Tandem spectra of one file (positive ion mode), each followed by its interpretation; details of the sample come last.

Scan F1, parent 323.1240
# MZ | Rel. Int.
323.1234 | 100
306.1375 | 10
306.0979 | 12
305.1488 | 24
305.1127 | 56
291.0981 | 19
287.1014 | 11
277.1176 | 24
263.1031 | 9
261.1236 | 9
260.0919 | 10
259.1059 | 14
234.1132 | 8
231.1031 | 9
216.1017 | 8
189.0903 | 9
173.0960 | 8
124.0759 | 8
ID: The ion is C15H19N2O6+. Eluted at 2.8 min.
Peaks: 124.0759 C7H10NO+ | 173.0960 C12H13O+ | 216.1017 C13H14NO2+ | 231.1031 C14H15O3+ loss of CH4N2O3 | 234.1132 C13H16NO3+ loss of C2H3NO3 | 259.1059 C11H17NO6+• | 260.0919 C14H14NO4+ loss of CH5NO2 | 261.1236 C14H17N2O3+ loss of CH2O3 | 263.1031 C13H15N2O4+ loss of C2H4O2 | 291.0981 C14H15N2O5+ loss of CH4O | 306.0979 C15H16NO6+ loss of NH3 | 323.1234 C15H19N2O6+ (precursor)

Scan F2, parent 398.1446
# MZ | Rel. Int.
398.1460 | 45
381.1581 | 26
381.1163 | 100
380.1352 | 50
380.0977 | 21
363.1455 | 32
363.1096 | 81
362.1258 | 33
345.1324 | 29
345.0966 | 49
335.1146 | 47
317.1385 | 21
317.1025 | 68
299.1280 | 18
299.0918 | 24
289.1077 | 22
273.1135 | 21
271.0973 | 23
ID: The ion is C18H24NO9+. Eluted at 2.8 min.

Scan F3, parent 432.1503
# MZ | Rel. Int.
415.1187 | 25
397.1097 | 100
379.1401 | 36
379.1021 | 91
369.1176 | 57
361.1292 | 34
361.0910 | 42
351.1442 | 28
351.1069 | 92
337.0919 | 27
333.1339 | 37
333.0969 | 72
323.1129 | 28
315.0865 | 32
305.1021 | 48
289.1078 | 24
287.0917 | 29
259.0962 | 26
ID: Likely formula C18H22O11 ([M+NH4]+, ion C18H26NO11+). Eluted at 2.8 min.

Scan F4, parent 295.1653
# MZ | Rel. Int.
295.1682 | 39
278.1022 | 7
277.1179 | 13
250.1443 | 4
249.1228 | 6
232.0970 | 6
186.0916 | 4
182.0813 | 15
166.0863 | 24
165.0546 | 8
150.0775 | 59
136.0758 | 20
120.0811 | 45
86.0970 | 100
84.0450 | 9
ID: Likely formula C15H22N2O4 ([M+H]+, ion C15H23N2O4+). Eluted at 2.8 min.
Ranked candidates for C15H22N2O4 [M+H]+: H-Leu-Tyr-OH, CC(C)CC(N)C(=O)NC(Cc1ccc(O)cc1)C(=O)O (0.19) | Ile-Tyr, CCC(C)C(N)C(=O)NC(Cc1ccc(O)cc1)C(=O)O (0.06) | something else (0.75)
Peaks: 84.0450 C4H6NO+ | 86.0970 C5H12N+ | 120.0811 C8H10N+ | 136.0758 C8H10NO+ | 165.0546 C9H9O3+ | 166.0863 C9H12NO2+ | 182.0813 C9H12NO3+ | 186.0916 C12H12NO+ | 232.0970 C13H14NO3+ loss of C2H9NO | 250.1443 C14H20NO3+ loss of CH3NO | 295.1682 C15H23N2O4+ (precursor)

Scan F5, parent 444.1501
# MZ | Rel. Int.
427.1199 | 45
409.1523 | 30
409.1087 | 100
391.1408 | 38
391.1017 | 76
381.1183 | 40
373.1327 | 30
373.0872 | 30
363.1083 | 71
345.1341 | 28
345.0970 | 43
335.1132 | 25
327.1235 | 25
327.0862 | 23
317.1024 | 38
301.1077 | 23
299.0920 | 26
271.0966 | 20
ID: Likely formula C19H22O11 ([M+NH4]+, ion C19H26NO11+). Eluted at 2.8 min.
Peaks: 271.0966 C16H15O4+ | 299.0920 C17H15O5+ | 301.1077 C17H17O5+ | 317.1024 C17H17O6+ | 335.1132 C17H19O7+ | 345.0970 C18H17O7+ loss of CH9NO4 | 363.1083 C18H19O8+ loss of CH7NO3 | 381.1183 C18H21O9+ loss of CH5NO2

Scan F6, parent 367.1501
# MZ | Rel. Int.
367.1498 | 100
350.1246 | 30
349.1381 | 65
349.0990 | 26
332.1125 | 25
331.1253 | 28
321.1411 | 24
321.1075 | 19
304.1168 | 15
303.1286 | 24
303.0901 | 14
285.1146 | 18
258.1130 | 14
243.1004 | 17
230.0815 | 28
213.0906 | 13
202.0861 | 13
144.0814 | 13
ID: Likely formula C17H22N2O7 ([M+H]+, ion C17H23N2O7+). Eluted at 2.9 min.

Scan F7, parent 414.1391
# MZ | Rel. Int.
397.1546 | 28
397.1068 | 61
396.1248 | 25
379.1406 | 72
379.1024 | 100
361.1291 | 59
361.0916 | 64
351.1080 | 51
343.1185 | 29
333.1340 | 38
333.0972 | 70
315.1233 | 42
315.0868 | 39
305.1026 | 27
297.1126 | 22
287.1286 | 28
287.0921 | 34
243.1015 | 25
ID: The ion is C18H24NO10+. Eluted at 2.9 min.

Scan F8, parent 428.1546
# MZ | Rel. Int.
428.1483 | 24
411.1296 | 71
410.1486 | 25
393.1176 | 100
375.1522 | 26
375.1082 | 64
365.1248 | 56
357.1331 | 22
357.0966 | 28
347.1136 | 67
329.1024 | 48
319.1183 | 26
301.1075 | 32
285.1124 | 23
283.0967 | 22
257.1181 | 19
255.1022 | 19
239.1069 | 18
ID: Likely formula C19H22O10 ([M+NH4]+, ion C19H26NO10+). Eluted at 2.9 min.
Peaks: 239.1069 C16H15O2+ | 255.1022 C16H15O3+ | 257.1181 C16H17O3+ | 283.0967 C17H15O4+ | 285.1124 C17H17O4+ | 301.1075 C17H17O5+ | 319.1183 C17H19O6+ | 329.1024 C18H17O6+ loss of CH9NO4 | 347.1136 C18H19O7+ loss of CH7NO3 | 365.1248 C18H21O8+ loss of CH5NO2 | 375.1082 C19H19O8+ loss of 2 H2O + NH3 | 411.1296 C19H23O10+ loss of NH3

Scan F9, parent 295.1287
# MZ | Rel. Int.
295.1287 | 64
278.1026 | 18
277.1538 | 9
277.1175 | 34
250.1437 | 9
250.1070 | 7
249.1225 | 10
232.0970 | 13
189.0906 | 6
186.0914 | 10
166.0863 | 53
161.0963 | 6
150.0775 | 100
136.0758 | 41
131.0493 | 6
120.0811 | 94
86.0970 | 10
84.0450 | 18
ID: [M+H]+ of C14H18N2O5, probably Glutamylphenylalanine, NC(CCC(=O)NC(Cc1ccccc1)C(=O)O)C(=O)O. Eluted at 2.9 min.
Ranked candidates for C14H18N2O5 [M+H]+: Glutamylphenylalanine, NC(CCC(=O)NC(Cc1ccccc1)C(=O)O)C(=O)O (0.77) | something else (0.23)
Peaks: 84.0450 C4H6NO+ | 86.0970 C5H12N+ | 120.0811 C8H10N+ phenylalanine immonium | 131.0493 C9H7O+ | 136.0758 C8H10NO+ | 161.0963 C11H13O+ | 166.0863 C9H12NO2+ (*NC(Cc1ccccc1)C(=O)O) | 186.0914 C12H12NO+ | 189.0906 C12H13O2+ | 232.0970 C13H14NO3+ loss of CH5NO2 | 278.1026 C14H16NO5+ loss of NH3 | 295.1287 C14H19N2O5+ (precursor)

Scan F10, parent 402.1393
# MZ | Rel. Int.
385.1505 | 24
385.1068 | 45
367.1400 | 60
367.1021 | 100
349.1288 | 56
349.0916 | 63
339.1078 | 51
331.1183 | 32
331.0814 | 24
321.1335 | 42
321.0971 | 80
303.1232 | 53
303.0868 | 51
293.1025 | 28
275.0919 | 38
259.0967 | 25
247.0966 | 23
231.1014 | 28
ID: Likely formula C17H20O10 ([M+NH4]+, ion C17H24NO10+). Eluted at 3.0 min.
Peaks: 231.1014 C14H15O3+ | 247.0966 C14H15O4+ | 259.0967 C15H15O4+ | 275.0919 C15H15O5+ | 293.1025 C15H17O6+ | 303.0868 C16H15O6+ loss of CH9NO4 | 321.0971 C16H17O7+ loss of CH7NO3 | 331.0814 C17H15O7+ loss of H9NO3 | 339.1078 C16H19O8+ loss of CH5NO2

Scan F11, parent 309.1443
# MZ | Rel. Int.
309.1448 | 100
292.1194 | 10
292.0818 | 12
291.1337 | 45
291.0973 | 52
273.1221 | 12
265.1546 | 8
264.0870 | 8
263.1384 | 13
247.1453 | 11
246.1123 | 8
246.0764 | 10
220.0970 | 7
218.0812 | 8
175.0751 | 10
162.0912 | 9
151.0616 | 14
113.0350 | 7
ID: The ion is C15H21N2O5+. Eluted at 3.0 min.

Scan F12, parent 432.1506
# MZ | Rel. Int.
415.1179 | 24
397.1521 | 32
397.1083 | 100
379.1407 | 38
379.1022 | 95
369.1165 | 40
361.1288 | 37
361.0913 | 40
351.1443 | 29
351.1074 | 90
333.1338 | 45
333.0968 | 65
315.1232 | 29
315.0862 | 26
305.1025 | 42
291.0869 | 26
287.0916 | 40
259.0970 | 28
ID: Likely formula C18H22O11 ([M+NH4]+, ion C18H26NO11+). Eluted at 3.0 min.

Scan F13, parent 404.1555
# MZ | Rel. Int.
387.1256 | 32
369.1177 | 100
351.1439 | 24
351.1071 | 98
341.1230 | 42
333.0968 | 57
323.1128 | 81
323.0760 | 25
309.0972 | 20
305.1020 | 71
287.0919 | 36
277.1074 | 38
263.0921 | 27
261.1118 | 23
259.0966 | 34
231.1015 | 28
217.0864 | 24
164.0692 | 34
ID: Likely formula C17H22O10 ([M+NH4]+, ion C17H26NO10+). Eluted at 3.1 min.
Peaks: 217.0864 C13H13O3+ | 231.1015 C14H15O3+ | 259.0966 C15H15O4+ | 263.0921 C14H15O5+ | 277.1074 C15H17O5+ | 287.0919 C16H15O5+ | 305.1020 C16H17O6+ loss of CH9NO4 | 309.0972 C15H17O7+ loss of C2H9NO3 | 323.1128 C16H19O7+ loss of CH7NO3 | 333.0968 C17H17O7+ loss of H9NO3

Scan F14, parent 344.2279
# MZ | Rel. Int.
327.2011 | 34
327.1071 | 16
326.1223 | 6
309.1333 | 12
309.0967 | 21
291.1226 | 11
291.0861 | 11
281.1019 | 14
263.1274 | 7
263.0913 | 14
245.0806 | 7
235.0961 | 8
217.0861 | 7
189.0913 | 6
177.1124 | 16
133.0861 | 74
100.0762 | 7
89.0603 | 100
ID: [M+NH4]+ of C14H30O8; probably heptaethylene glycol, OCCOCCOCCOCCOCCOCCOCCO or a near isomer. Eluted at 3.1 min.
Ranked candidates for C14H30O8 [M+NH4]+: heptaethylene glycol, OCCOCCOCCOCCOCCOCCOCCO (0.15) | something else (0.85)
Peaks: 89.0603 C4H9O2+ | 177.1124 C8H17O4+ | 189.0913 C12H13O2+

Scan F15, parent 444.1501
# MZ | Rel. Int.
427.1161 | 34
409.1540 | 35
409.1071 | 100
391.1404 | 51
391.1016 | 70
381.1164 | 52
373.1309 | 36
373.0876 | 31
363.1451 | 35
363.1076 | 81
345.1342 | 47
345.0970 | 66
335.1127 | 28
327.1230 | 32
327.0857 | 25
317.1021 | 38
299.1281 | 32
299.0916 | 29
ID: The ion is C19H26NO11+. Eluted at 3.1 min.
Peaks: 299.0916 C17H15O5+ | 299.1281 C18H19O4+ | 317.1021 C17H17O6+ | 335.1127 C17H19O7+ | 345.0970 C18H17O7+ loss of CH9NO4 | 363.1076 C18H19O8+ loss of CH7NO3

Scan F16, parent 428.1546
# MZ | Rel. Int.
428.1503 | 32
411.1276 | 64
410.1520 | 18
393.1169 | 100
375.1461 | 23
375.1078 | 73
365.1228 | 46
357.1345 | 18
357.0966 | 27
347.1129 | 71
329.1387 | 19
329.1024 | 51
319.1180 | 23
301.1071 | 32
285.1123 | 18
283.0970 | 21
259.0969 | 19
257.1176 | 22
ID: Likely formula C19H22O10 ([M+NH4]+, ion C19H26NO10+). Eluted at 3.1 min.
Peaks: 257.1176 C16H17O3+ | 259.0969 C15H15O4+ | 283.0970 C17H15O4+ | 285.1123 C17H17O4+ | 301.1071 C17H17O5+ | 319.1180 C17H19O6+ | 329.1024 C18H17O6+ loss of CH9NO4 | 347.1129 C18H19O7+ loss of CH7NO3 | 375.1078 C19H19O8+ loss of 2 H2O + NH3

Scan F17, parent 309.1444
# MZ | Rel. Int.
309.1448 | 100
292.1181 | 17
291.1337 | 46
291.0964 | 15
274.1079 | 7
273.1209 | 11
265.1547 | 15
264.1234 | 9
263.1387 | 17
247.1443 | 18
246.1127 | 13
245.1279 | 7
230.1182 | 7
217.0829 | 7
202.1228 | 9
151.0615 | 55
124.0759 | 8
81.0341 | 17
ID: The ion is C15H21N2O5+. A better scan would help confirm this. Eluted at 3.1 min.
Peaks: 81.0341 C5H5O+ | 124.0759 C7H10NO+ | 202.1228 C13H16NO+ | 217.0829 C8H13N2O5+ loss of C7H8 | 230.1182 C14H16NO2+ loss of CH5NO3 | 246.1127 C14H16NO3+ loss of CH5NO2 | 247.1443 C14H19N2O2+ loss of CH2O3 | 264.1234 C14H18NO4+ loss of CH3NO | 265.1547 C14H21N2O3+ loss of CO2 | 274.1079 C15H16NO4+ loss of H2O + NH3 | 292.1181 C15H18NO5+ loss of NH3 | 309.1448 C15H21N2O5+ (precursor)

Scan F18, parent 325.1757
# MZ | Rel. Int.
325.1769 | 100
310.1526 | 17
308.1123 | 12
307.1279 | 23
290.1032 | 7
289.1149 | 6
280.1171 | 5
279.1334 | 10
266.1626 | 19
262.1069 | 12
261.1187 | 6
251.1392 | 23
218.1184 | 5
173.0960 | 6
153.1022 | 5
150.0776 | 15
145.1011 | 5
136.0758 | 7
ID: Likely calcium adduct ion: CaC10H29N4O5+. Eluted at 3.1 min.

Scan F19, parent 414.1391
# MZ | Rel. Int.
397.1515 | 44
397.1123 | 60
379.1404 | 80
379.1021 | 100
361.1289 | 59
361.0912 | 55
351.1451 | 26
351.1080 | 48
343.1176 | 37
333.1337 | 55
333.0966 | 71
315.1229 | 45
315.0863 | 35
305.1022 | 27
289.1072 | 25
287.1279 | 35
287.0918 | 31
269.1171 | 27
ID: Likely formula C18H20O10 ([M+NH4]+, ion C18H24NO10+). Eluted at 3.1 min.

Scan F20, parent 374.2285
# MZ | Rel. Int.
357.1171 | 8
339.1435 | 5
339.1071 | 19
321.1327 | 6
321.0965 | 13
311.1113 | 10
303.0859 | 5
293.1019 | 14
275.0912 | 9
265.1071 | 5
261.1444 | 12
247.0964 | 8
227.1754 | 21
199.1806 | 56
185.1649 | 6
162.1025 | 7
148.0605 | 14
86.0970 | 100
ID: Likely formula C17H31N3O6 ([M+H]+, ion C17H32N3O6+). Eluted at 3.1 min.
Ranked candidates for C17H31N3O6 [M+H]+: Leu-Leu-Glu, CC(C)CC(N)C(=O)NC(CC(C)C)C(=O)NC(CCC(=O)O)C(=O)O (0.29) | Leu-Ile-Glu, CCC(C)C(NC(=O)C(N)CC(C)C)C(=O)NC(CCC(=O)O)C(=O)O (0.14) | Ile-Ile-Glu, CCC(C)C(N)C(=O)NC(C(=O)NC(CCC(=O)O)C(=O)O)C(C)CC (0.11) | Ile-Leu-Glu, CCC(C)C(N)C(=O)NC(CC(C)C)C(=O)NC(CCC(=O)O)C(=O)O (0.07) | something else (0.39)
Peaks: 86.0970 C5H12N+ | 148.0605 C5H10NO4+ | 162.1025 C9H12N3+ | 185.1649 C10H21N2O+ | 199.1806 C11H23N2O+ | 227.1754 C12H23N2O2+ | 261.1444 C11H21N2O5+

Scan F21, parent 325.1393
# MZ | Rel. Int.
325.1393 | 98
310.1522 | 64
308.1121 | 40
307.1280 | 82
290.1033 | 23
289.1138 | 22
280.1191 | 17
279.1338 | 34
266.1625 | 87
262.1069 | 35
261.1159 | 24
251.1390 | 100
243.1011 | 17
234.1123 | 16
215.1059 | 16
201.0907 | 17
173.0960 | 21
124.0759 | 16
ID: The ion is C15H21N2O6+. Eluted at 3.1 min.

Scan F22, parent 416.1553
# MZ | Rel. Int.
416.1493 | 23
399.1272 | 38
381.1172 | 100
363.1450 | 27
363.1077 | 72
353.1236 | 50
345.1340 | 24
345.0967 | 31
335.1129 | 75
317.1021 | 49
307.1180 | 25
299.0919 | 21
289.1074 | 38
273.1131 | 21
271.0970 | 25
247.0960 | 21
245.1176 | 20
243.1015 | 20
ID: Likely formula C18H22O10 ([M+NH4]+, ion C18H26NO10+). Eluted at 3.2 min.
Peaks: 243.1015 C15H15O3+ | 245.1176 C15H17O3+ | 271.0970 C16H15O4+ | 273.1131 C16H17O4+ | 289.1074 C16H17O5+ | 299.0919 C17H15O5+ | 307.1180 C16H19O6+ | 317.1021 C17H17O6+ loss of CH9NO4 | 335.1129 C17H19O7+ loss of CH7NO3 | 353.1236 C17H21O8+ loss of CH5NO2 | 363.1077 C18H19O8+ loss of 2 H2O + NH3

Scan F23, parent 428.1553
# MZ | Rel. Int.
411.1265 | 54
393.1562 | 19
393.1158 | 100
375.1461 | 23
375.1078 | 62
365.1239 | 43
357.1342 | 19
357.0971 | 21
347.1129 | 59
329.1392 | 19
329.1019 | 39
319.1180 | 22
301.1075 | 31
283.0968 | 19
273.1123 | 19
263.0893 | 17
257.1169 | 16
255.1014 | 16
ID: Likely formula C19H22O10 ([M+NH4]+, ion C19H26NO10+). Eluted at 3.2 min.
Peaks: 255.1014 C16H15O3+ | 273.1123 C16H17O4+ | 283.0968 C17H15O4+ | 301.1075 C17H17O5+ | 319.1180 C17H19O6+ | 329.1019 C18H17O6+ loss of CH9NO4 | 347.1129 C18H19O7+ loss of CH7NO3 | 357.0971 C19H17O7+ loss of H9NO3 | 365.1239 C18H21O8+ loss of CH5NO2 | 375.1078 C19H19O8+ loss of 2 H2O + NH3

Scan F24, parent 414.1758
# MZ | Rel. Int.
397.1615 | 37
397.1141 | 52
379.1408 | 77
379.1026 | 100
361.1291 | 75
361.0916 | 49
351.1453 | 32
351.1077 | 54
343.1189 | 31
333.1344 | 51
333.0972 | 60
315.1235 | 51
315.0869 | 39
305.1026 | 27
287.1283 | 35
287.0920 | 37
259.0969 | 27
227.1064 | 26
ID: Likely formula C19H24O9 ([M+NH4]+, ion C19H28NO9+). Eluted at 3.2 min.
Peaks: 227.1064 C15H15O2+ | 287.0920 C16H15O5+ | 287.1283 C17H19O4+ | 305.1026 C16H17O6+ | 315.0869 C17H15O6+ loss of C2H13NO3 | 315.1235 C18H19O5+ loss of CH9NO4 | 333.0972 C17H17O7+ loss of C2H11NO2 | 333.1344 C18H21O6+ loss of CH7NO3 | 343.1189 C19H19O6+ loss of H9NO3 | 351.1077 C17H19O8+ loss of C2H9NO | 351.1453 C18H23O7+ loss of CH5NO2 | 361.1291 C19H21O7+ loss of 2 H2O + NH3 | 379.1408 C19H23O8+ loss of H2O + NH3

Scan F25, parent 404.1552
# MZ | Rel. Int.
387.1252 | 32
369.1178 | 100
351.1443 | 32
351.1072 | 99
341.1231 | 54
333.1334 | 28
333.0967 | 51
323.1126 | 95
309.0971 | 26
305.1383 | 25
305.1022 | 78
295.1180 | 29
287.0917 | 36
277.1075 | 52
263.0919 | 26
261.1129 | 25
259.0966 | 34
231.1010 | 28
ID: Likely formula C17H22O10 ([M+NH4]+, ion C17H26NO10+). Eluted at 3.2 min.
Peaks: 259.0966 C15H15O4+ | 261.1129 C15H17O4+ | 263.0919 C14H15O5+ | 277.1075 C15H17O5+ | 287.0917 C16H15O5+ | 295.1180 C15H19O6+ | 305.1022 C16H17O6+ loss of CH9NO4 | 309.0971 C15H17O7+ loss of C2H9NO3 | 323.1126 C16H19O7+ loss of CH7NO3 | 341.1231 C16H21O8+ loss of CH5NO2

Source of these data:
Source given for the study: environmental samples
Mass spectrometer: Q Exactive
Study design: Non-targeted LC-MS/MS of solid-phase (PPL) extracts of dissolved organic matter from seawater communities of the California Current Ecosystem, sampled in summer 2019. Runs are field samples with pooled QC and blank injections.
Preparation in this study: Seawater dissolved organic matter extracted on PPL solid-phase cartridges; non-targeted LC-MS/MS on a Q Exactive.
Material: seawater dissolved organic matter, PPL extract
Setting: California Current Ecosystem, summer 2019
Extract: PPL solid-phase extraction
Project: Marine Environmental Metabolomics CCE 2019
